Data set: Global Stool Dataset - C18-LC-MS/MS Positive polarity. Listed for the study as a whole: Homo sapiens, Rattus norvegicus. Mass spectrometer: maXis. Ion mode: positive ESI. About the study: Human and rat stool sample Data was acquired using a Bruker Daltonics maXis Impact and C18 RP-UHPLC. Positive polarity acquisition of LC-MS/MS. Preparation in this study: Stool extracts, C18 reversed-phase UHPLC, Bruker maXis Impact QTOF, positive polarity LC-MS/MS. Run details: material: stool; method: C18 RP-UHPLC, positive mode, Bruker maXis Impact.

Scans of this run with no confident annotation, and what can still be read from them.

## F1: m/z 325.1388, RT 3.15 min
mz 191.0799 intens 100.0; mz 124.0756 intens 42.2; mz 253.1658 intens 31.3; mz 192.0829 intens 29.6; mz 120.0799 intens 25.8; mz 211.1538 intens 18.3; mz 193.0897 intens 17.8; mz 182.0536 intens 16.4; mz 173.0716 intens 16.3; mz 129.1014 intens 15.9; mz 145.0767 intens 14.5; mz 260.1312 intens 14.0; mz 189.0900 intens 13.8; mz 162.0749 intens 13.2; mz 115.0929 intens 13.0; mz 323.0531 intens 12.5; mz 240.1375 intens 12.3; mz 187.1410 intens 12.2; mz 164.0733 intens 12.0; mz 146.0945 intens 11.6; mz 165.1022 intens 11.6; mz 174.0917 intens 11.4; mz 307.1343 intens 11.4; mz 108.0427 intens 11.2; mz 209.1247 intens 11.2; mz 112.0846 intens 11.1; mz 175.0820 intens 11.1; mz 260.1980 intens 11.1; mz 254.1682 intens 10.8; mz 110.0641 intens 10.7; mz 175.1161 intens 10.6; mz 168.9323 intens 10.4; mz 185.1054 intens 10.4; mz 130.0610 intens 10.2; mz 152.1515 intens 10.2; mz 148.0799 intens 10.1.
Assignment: Best ion formula, uncertain: C15H21N2O6+. This spectrum alone may not be enough to confirm it.

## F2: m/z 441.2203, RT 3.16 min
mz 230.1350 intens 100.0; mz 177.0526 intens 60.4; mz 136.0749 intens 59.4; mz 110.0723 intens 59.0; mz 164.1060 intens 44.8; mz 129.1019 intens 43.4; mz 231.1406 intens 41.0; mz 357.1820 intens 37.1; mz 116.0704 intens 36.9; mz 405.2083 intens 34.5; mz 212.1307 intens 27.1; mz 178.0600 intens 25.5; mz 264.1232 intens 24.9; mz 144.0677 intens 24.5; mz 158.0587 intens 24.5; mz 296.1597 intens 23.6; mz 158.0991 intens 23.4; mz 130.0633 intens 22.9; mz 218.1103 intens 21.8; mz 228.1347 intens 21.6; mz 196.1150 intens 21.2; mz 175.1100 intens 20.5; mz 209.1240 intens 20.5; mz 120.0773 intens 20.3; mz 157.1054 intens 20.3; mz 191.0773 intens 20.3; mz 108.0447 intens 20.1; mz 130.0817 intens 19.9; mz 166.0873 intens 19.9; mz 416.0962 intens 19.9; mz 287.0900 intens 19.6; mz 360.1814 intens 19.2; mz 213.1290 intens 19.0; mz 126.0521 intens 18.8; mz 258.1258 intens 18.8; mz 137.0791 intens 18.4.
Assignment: Small ions: 116.0704 C5H10NO2+, 108.0447 C6H6NO+.

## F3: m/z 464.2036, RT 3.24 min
mz 258.1101 intens 100.0 C15H16NO3+; mz 303.1364 intens 72.0 C21H19O2+ (loss of CH11N3O6); mz 285.1232 intens 53.3 C16H17N2O3+ (loss of C6H13NO5); mz 171.0771 intens 36.5 C10H9N3+•; mz 129.1020 intens 34.4 C6H13N2O+; mz 240.1001 intens 32.0 C15H14NO2+; mz 428.1813 intens 26.3 C22H26N3O6+ (loss of 2 H2O); mz 144.0822 intens 26.2; mz 114.0548 intens 25.4 C5H8NO2+; mz 276.1203 intens 24.3 C15H18NO4+ (loss of C7H12N2O4); mz 170.0586 intens 21.7 C11H8NO+; mz 116.0713 intens 21.3 C5H10NO2+; mz 156.0796 intens 21.0 C11H10N+; mz 136.0759 intens 18.8 C8H10NO+; mz 127.0849 intens 18.4 C6H11N2O+; mz 243.1062 intens 18.2 C8H19O8+; mz 110.0712 intens 16.9 C5H8N3+; mz 258.1487 intens 16.9 C16H20NO2+; mz 304.1317 intens 16.6 C20H18NO2+ (loss of C2H12N2O6); mz 207.1098 intens 16.2; mz 216.1298 intens 15.9; mz 315.1190 intens 15.9 C13H19N2O7+ (loss of C9H11NO); mz 236.0850 intens 15.7 C7H14N3O6+; mz 225.1251 intens 15.4; mz 158.0926 intens 14.5 C6H12N3O2+; mz 120.0804 intens 14.4 C8H10N+; mz 229.1202 intens 14.3; mz 410.1754 intens 13.6; mz 150.0936 intens 13.3; mz 227.1411 intens 13.3 C16H19O+; mz 319.1601 intens 13.3; mz 138.0537 intens 13.2 C7H8NO2+; mz 183.0926 intens 13.0; mz 153.0662 intens 12.8 C7H9N2O2+; mz 214.1502 intens 12.8; mz 223.0892 intens 12.6.
Assignment: Likely formula C22H29N3O8 ([M+H]+, ion C22H30N3O8+). A better scan would help confirm this. Estimated probability 0.80.
Chance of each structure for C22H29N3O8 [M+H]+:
0.07 O=C(CNC(Cc1c[nH]c2ccccc12)C(=O)N1CCCC1C(=O)O)C(O)C(O)C(O)CO (in silico)
0.03 NC(Cc1cn(C2OC(CO)C(O)C(O)C2O)c2ccccc12)C(=O)N1CCCC1C(=O)O (in silico)
0.90 none of these

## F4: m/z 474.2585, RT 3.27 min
mz 222.1121 intens 100.0 C12H16NO3+; mz 474.2610 intens 63.5 C25H36N3O6+ (precursor); mz 249.1081 intens 58.1 C9H17N2O6+; mz 457.2334 intens 52.5 C25H33N2O6+ (loss of NH3); mz 221.0800 intens 49.3 C12H13O4+; mz 236.1264 intens 40.8 C13H18NO3+; mz 123.0433 intens 28.8 C7H7O2+; mz 223.1165 intens 28.4; mz 165.0537 intens 23.0 C9H9O3+; mz 129.1030 intens 20.9; mz 136.0758 intens 19.5 C8H10NO+; mz 110.0715 intens 16.3 C5H8N3+; mz 250.1112 intens 14.8; mz 177.0547 intens 14.5 C10H9O3+; mz 120.0810 intens 13.7 C8H10N+; mz 266.1558 intens 13.2; mz 456.2447 intens 12.4 C25H34N3O5+ (loss of H2O); mz 187.1472 intens 12.3 C14H19+; mz 458.2401 intens 12.0 C25H34N2O6+•; mz 310.2120 intens 11.6 C16H28N3O3+ (loss of C9H8O3); mz 265.1515 intens 10.9; mz 459.2415 intens 10.4; mz 139.0850 intens 9.6 C7H11N2O+; mz 296.1311 intens 9.5; mz 239.1160 intens 9.4 C15H15N2O+; mz 247.1348 intens 9.3; mz 261.0922 intens 9.1; mz 278.1281 intens 9.1; mz 115.0859 intens 8.8 C5H11N2O+; mz 141.0673 intens 8.7; mz 183.1108 intens 8.7 C9H15N2O2+; mz 142.1177 intens 8.6; mz 188.0726 intens 8.6; mz 229.1491 intens 8.6; mz 251.1108 intens 8.5; mz 112.1137 intens 8.4.
Assignment: Likely formula C25H35N3O6 ([M+H]+, ion C25H36N3O6+). Estimated probability 0.82.
Chance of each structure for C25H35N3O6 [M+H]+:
0.30 NCCCN(CCCCNC(=O)CCc1ccc(O)c(O)c1)C(=O)CCc1ccc(O)c(O)c1
0.27 Di-dihydrocaffeoyl spermidine, O=C(CCc1ccc(O)c(O)c1)NCCCCNCCCNC(=O)CCc1ccc(O)c(O)c1
0.11 NCCCNCCCCN(C(=O)CCc1ccc(O)c(O)c1)C(=O)CCc1ccc(O)c(O)c1
0.08 NCCCCN(CCCNC(=O)CCc1ccc(O)c(O)c1)C(=O)CCc1ccc(O)c(O)c1
0.24 none of these

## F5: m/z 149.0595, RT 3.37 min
mz 107.0479 intens 100.0 C7H7O+ (loss of C2H2O); mz 103.0541 intens 91.4 C8H7+ (loss of CH2O2); mz 121.0632 intens 42.7 C8H9O+ (loss of CO); mz 91.0550 intens 32.3 C7H7+ (loss of C2H2O2); mz 149.0599 intens 26.0 C9H9O2+ (precursor); mz 119.0493 intens 21.4 C8H7O+ (loss of CH2O); mz 102.0464 intens 20.0 C8H6+•; mz 93.0706 intens 17.1 C7H9+ (loss of C2O2); mz 108.0469 intens 16.7; mz 90.0722 intens 12.2; mz 100.0218 intens 10.8; mz 91.0824 intens 10.6; mz 95.0535 intens 9.9; mz 104.0584 intens 9.9; mz 131.0490 intens 9.1 C9H7O+ (loss of H2O); mz 120.0817 intens 8.8; mz 133.0017 intens 8.1; mz 122.0666 intens 7.9; mz 129.0451 intens 7.9; mz 128.9842 intens 7.5; mz 92.0506 intens 7.3; mz 116.9291 intens 7.0; mz 64.9518 intens 6.1; mz 106.0479 intens 5.8; mz 131.1673 intens 5.6; mz 91.1222 intens 5.3.
Assignment: Likely formula C9H8O2 ([M+H]+, ion C9H9O2+). Estimated probability 0.75.

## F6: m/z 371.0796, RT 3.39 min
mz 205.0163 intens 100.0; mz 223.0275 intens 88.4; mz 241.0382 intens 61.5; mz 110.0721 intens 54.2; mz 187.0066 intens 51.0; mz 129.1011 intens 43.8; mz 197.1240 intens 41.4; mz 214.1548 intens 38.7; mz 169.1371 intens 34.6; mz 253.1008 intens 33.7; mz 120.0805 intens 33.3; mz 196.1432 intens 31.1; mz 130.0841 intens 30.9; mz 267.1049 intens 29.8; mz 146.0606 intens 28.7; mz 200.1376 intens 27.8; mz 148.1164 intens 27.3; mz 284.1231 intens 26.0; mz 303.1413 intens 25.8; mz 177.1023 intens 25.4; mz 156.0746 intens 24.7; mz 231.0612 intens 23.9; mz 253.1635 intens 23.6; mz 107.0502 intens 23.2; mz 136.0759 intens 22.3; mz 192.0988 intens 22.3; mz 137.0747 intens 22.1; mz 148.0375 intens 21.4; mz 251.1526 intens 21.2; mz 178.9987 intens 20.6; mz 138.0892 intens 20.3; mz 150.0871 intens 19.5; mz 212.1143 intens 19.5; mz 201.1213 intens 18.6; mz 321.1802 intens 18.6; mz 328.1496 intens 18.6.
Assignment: Small ions: 136.0759 C8H10NO+, 120.0805 C8H10N+. Often a marker: 136.0759 (tyrosine immonium), 120.0805 (phenylalanine immonium); isomers are possible.

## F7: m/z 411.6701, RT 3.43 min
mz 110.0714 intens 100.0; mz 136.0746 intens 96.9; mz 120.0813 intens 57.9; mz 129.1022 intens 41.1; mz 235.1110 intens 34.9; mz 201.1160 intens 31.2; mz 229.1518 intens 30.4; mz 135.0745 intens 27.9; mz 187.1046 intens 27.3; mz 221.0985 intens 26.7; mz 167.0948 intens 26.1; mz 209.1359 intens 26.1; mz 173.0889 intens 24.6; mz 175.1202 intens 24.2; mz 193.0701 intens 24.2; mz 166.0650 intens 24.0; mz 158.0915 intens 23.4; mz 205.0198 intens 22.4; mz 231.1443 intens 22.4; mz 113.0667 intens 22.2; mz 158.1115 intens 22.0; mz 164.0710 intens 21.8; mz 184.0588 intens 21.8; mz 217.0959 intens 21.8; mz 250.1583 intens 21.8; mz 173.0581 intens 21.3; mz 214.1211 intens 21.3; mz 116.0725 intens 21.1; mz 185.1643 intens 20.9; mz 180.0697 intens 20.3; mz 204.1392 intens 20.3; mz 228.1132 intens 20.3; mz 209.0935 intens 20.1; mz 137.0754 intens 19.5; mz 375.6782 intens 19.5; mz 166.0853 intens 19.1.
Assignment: Small ions: 129.1022 C6H13N2O+, 120.0813 C8H10N+. Often a marker: 120.0813 (phenylalanine immonium); isomers are possible.

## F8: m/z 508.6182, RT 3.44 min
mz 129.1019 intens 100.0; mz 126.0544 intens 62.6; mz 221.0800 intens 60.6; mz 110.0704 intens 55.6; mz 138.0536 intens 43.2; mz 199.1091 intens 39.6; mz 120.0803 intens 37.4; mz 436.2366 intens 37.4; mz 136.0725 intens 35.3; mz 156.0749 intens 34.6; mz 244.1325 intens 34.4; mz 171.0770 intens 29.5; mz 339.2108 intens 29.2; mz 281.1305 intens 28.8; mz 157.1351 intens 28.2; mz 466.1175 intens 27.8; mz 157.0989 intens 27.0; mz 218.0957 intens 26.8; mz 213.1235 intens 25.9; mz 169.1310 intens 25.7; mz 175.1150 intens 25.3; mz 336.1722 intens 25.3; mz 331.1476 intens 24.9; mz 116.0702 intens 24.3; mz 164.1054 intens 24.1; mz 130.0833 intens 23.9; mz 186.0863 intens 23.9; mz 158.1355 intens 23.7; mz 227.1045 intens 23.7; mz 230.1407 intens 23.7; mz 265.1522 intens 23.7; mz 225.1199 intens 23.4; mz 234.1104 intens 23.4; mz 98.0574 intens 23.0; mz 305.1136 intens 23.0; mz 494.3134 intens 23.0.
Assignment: Small ions: 120.0803 C8H10N+, 116.0702 C5H10NO2+. Often a marker: 120.0803 (phenylalanine immonium); isomers are possible.
